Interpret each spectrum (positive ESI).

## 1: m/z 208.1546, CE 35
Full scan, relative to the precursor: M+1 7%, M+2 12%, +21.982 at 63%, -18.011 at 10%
Large, 10-100%	59.050 [C3H7O+] 64.893 73.066 [C4H9O+] 101.060 [C5H9O2+] 146.119 190.126 208.156 [C9H22NO4+ precursor]
Assignment: Tentative composition C9H22NO4+. RT = 18.2 min

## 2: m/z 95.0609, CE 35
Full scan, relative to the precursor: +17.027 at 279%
Large, 10-100%	68.050 [C4H6N+] 95.061 [C5H7N2+ precursor]
Small, 0-10%	54.035 [C3H4N+] 58.988 67.055
Assignment: Likely formula C5H6N2 ([M+H]+, ion C5H7N2+). RT = 18.2 min.
Chance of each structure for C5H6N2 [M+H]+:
- 0.09 2-methylpyrazine, Cc1cnccn1
- 0.07 1-Vinylimidazole, C=Cn1ccnc1
- 0.84 other

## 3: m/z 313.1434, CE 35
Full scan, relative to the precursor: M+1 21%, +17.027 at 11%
Large, 10-100%	91.055 [C7H7+] 149.024 [C8H5O3+]
Small, 0-10%	193.135 281.183
Assignment: Likely Benzyl butyl phthalate, CCCCOC(=O)c1ccccc1C(=O)OCc1ccccc1 or a close isomer (C19H20O4, [M+H]+). RT = 18.3 min.
Chance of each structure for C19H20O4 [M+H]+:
- 0.86 Benzyl butyl phthalate, CCCCOC(=O)c1ccccc1C(=O)OCc1ccccc1
- 0.14 other

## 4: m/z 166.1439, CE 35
Large, 10-100%	59.050 [C3H7O+] 59.966 73.066 [C4H9O+] 82.014 100.026 102.023
Assignment: Likely formula C7H16O3 ([M+NH4]+, ion C7H20NO3+). The spectrum may be mixed. RT = 18.6 min.
Chance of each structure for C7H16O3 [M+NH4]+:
- 0.19 1-(1-methoxypropan-2-yloxy)propan-2-ol, COCC(C)OCC(C)O
- 0.81 other

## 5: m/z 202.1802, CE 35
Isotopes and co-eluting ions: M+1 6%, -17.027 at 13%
Large, 10-100%	62.061 [C2H8NO+] 102.092 [C5H12NO+] 202.181 [C11H24NO2+ precursor]
Small, 0-10%	56.087
Assignment: Likely 4-Hydroxy-1-(2-hydroxyethyl)-2,2,6,6-tetramethylpiperidine, CC1(C)CC(O)CC(C)(C)N1CCO or a close isomer (C11H23NO2, [M+H]+). RT = 18.1 min.
Chance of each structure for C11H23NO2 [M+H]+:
- 0.28 4-Hydroxy-1-(2-hydroxyethyl)-2,2,6,6-tetramethylpiperidine, CC1(C)CC(O)CC(C)(C)N1CCO
- 0.72 other

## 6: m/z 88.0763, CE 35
Large, 10-100%	70.066 [C4H8N+] 88.076 [C4H10NO+ precursor]
Small, 0-10%	66.169
Assignment: Likely formula C4H9NO ([M+H]+, ion C4H10NO+). A better scan would help confirm this. The spectrum may be mixed. RT = 18.3 min.
Chance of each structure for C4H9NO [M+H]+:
- 0.12 Dimethylacetamide, CC(=O)N(C)C
- 0.05 1-hydroxy-2,2-dimethylaziridine, CC1(C)CN1O
- 0.05 Isobutyramide, CC(C)C(N)=O
- 0.78 other

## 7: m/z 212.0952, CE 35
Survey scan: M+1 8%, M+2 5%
Large, 10-100%	90.092 [C4H12NO+] 123.011 [C3H7O3S+] 212.096 [C7H18NO4S+ precursor]
Small, 0-10%	59.050 72.082 [C4H10N+] 168.069 [C5H14NO3S+]
Assignment: Ion formula C7H18NO4S+; adduct and structure open. RT = 18.6 min.
Chance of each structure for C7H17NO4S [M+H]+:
- 0.30 C[N+](C)(CCO)CCCS(=O)(=O)[O-]
- 0.70 other

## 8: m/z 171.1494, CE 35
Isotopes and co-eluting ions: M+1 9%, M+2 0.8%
Large, 10-100%	72.045 [C3H6NO+] 89.072 [C3H9N2O+] 125.108 [C7H13N2+] 171.150 [C9H19N2O+ precursor]
Small, 0-10%	72.082 83.086 [C6H11+] 107.086 110.097 111.044 111.081 [C7H11O+] 115.132 126.092 143.118 [C7H15N2O+] 154.087
Assignment: Likely formula C9H18N2O ([M+H]+, ion C9H19N2O+). RT = 18.3 min

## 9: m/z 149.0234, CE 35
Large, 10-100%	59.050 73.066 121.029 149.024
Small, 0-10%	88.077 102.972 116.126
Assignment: Ion formula C8H5O3+; adduct and structure open. A better scan would help confirm this. The spectrum may be mixed. RT = 18.1 min

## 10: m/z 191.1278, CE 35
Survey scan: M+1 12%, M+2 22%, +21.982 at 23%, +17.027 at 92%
Large, 10-100%	59.050 [C3H7O+] 73.065 [C4H9O+] 101.060 [C5H9O2+] 105.032 113.139 155.120 174.002
Assignment: Likely formula C9H18O4 ([M+H]+, ion C9H19O4+). RT = 18.6 min

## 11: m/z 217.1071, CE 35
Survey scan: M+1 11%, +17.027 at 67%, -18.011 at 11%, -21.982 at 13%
Large, 10-100%	69.071 [C5H9+] 83.050 [C5H7O+] 89.061 [C4H9O2+] 101.061 [C5H9O2+] 111.044 [C6H7O2+] 127.077 [C7H11O2+] 129.055 [C6H9O3+] 155.071 [C8H11O3+] 173.081 [C8H13O4+] 217.107 [C10H17O5+ precursor]
Small, 0-10%	97.066 [C6H9O+] 111.117 [C8H15+]
Assignment: [M+H]+ of C10H16O5; a weak lead is Lactone G (AA-DEG), O=C1CCCCC(=O)OCCOCCO1 or something close to it. RT = 18.3 min.
Chance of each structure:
- 0.33 Lactone G (AA-DEG), O=C1CCCCC(=O)OCCOCCO1 as [M+H]+
- 0.07 bis(2-hydroxyethyl) hexanedioate, O=C(CCCCC(=O)OCCO)OCCO as [M+H-H2O]+
- 0.06 6-[2-(2-hydroxyethoxy)ethoxy]-6-oxohexanoic acid, O=C(O)CCCCC(=O)OCCOCCO as [M+H-H2O]+
- 0.54 other

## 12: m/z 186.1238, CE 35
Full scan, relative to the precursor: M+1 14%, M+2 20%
Large, 10-100%	186.124 [C8H16N3O2+ precursor]
Small, 0-10%	107.086 110.061 [C6H8NO+] 140.119 [C7H14N3+] 142.012
Assignment: Tentative composition C8H16N3O2+. RT = 18.2 min

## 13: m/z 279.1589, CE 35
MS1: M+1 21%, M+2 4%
Large, 10-100%	149.024 [C8H5O3+]
Small, 0-10%	50.861 53.761 55.981 61.761 61.787 62.979 66.272 70.128 80.821 82.784 91.131 167.325
Assignment: Likely formula C16H22O4 ([M+H]+, ion C16H23O4+). RT = 18.5 min.
Chance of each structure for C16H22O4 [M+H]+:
- 0.30 Dibutyl phthalate, CCCCOC(=O)c1ccccc1C(=O)OCCCC
- 0.05 Diisobutyl phthalate, CC(C)COC(=O)c1ccccc1C(=O)OCC(C)C
- 0.05 Octyl hydrogen phthalate, CCCCCCCCOC(=O)c1ccccc1C(=O)O
- 0.60 other

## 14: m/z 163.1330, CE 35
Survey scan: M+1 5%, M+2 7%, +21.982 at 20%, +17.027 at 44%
Large, 10-100%	51.198 51.831 57.071 [C4H9+] 62.709 65.726 73.065 [C4H9O+] 89.061 [C4H9O2+] 91.132
Assignment: Likely formula C8H18O3 ([M+H]+, ion C8H19O3+). RT = 18.7 min.
Chance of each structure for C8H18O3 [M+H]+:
- 0.37 Diethylene glycol diethyl ether, CCOCCOCCOCC
- 0.63 other

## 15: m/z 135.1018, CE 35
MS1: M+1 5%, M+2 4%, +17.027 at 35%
Large, 10-100%	73.066 [C4H9O+] 87.056 89.060 [C4H9O2+]
Small, 0-10%	69.071 [C5H9+] 87.081 [C5H11O+] 99.056 117.066
Assignment: [M+H]+ of C6H14O3; a weak lead is 2-(2-Ethoxyethoxy)ethanol, CCOCCOCCO or something close to it. Likely class: Organooxygen compounds. RT = 18.8 min.
Chance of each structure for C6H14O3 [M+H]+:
- 0.46 2-(2-Ethoxyethoxy)ethanol, CCOCCOCCO
- 0.54 other

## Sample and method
Sample origin: Mus musculus
Mass spectrometer: Thermo Q Exactive Orbitrap
Preparation in this study: Cells rinsed in ice-cold ammonium acetate, extracted with 80% methanol, dried, resuspended in water/acetonitrile; ZIC-pHILIC HILIC column, Q-Exactive, polarity switching, MS1 resolution 70,000.
Sample metadata: material: primary NK cells from spleen; treatment: IL-2 and IL-15 stimulation
Dataset: Primary human and mouse NK cell metabolomics
Accession: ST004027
